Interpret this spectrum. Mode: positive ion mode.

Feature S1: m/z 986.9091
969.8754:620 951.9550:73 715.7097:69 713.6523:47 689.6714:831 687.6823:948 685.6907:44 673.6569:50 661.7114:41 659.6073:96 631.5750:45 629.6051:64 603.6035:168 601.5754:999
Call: Composition C63H120NO6+; not identified further. A better scan would help confirm this. Retention time: 1831 s.

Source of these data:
Source given for the study: soil microbial community
Mass spectrometer: LTQ Orbitrap Velos Pro
Treatment: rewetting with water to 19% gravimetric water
Material: arid grassland soil
Time: 90 min after wet-up
Method: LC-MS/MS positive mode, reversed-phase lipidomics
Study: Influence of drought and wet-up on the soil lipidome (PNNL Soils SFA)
